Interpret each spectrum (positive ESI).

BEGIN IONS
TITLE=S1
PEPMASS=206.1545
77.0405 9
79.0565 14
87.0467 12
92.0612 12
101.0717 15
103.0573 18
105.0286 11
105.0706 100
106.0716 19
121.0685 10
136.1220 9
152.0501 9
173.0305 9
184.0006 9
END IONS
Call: Ion formula probably C13H20NO+. tR 8.0 min.
Peak assignments: 105.0706 C8H9+; 77.0405 C6H5+

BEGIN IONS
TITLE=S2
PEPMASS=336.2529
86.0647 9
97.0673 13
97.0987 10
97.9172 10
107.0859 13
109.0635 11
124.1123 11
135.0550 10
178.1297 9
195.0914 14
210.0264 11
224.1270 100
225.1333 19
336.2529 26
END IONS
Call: Ion formula probably C20H34NO3+. tR 8.3 min.
Peak assignments: 336.2529 C20H34NO3+ (precursor); 224.1270 C12H18NO3+; 124.1123 C8H14N+; 109.0635 C7H9O+; 107.0859 C8H11+

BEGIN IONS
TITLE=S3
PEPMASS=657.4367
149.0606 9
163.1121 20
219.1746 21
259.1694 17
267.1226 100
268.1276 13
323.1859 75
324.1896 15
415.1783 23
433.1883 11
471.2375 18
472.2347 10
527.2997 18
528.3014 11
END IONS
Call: Tentatively CC(C)(C)c1cc(CCC(=O)OCC(CO)(CO)COC(=O)CCc2cc(C(C)(C)C)c(O)c(C(C)(C)C)c2)cc(C(C)(C)C)c1O (C39H60O8, [M+H]+). Likely class: Benzene and substituted derivatives. tR 8.3 min.
Candidates for C39H60O8 [M+H]+, with the chance of each: CC(C)(C)c1cc(CCC(=O)OCC(CO)(CO)COC(=O)CCc2cc(C(C)(C)C)c(O)c(C(C)(C)C)c2)cc(C(C)(C)C)c1O (0.62); CC(C)(C)c1cc(CCC(=O)OCC(C)(COC(=O)CCc2cc(C(C)(C)C)c(O)c(C(C)(C)C)c2)C(O)O)cc(C(C)(C)C)c1O (0.07); something else (0.31)
Peak assignments: 527.2997 C31H43O7+; 471.2375 C27H35O7+; 433.1883 C23H29O8+; 415.1783 C23H27O7+; 323.1859 C18H27O5+; 267.1226 C14H19O5+; 259.1694 C17H23O2+; 219.1746 C15H23O+; 163.1121 C11H15O+; 149.0606 C9H9O2+

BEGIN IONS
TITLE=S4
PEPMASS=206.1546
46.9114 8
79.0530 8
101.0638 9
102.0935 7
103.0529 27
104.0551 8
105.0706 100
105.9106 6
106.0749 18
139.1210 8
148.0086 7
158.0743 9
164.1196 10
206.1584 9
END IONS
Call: Ion formula C13H20NO+; adduct and structure open. This scan alone may not settle the call. tR 8.5 min.
Peak assignments: 105.0706 C8H9+; 103.0529 C8H7+; 79.0530 C6H7+

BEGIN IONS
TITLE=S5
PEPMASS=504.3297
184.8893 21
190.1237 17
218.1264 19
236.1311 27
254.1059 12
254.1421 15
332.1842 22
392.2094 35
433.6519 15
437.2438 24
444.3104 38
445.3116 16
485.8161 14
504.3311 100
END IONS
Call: C27H47NNaO6+; most likely C27H47NO6 as [M+Na]+. No structure assigned. This scan alone may not settle the call. tR 8.5 min.
Peak assignments: 504.3311 C27H47NNaO6+ (precursor); 332.1842 C17H27NNaO4+; 236.1311 C13H18NO3+; 190.1237 C12H16NO+

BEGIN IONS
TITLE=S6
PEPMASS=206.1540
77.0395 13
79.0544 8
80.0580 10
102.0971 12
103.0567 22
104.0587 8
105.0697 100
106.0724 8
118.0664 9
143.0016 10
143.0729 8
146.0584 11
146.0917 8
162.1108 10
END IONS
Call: Ion formula C13H20NO+; adduct and structure open. This scan alone may not settle the call. tR 9.1 min.
Peak assignments: 118.0664 C8H8N+ loss of C5H12O; 105.0697 C8H9+; 79.0544 C6H7+; 77.0395 C6H5+

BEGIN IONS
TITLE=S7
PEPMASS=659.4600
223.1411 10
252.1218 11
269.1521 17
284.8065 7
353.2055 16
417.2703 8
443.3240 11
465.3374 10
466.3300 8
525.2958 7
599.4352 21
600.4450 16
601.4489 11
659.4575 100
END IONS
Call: C36H64N2NaO7+; most likely C36H64N2O7 as [M+Na]+. No structure assigned. This scan alone may not settle the call. tR 9.5 min.
Peak assignments: 659.4575 C36H64N2NaO7+ (precursor); 599.4352 C34H60N2NaO5+ loss of C2H4O2; 466.3300 C28H45NNaO3+; 223.1411 C10H20N2NaO2+

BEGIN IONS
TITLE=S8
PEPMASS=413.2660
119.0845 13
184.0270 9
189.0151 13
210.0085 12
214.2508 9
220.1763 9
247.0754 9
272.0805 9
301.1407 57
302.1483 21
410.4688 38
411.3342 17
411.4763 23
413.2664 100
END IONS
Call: Ion formula probably C24H38NaO4+. tR 9.5 min.

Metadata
Source given for the study: environmental samples
Instrument: maXis
Preparation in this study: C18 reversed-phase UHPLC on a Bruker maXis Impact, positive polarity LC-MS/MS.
Material: bacterial isolate
Setting: cave
Project: Cave Bacteria Metabolic Profiling
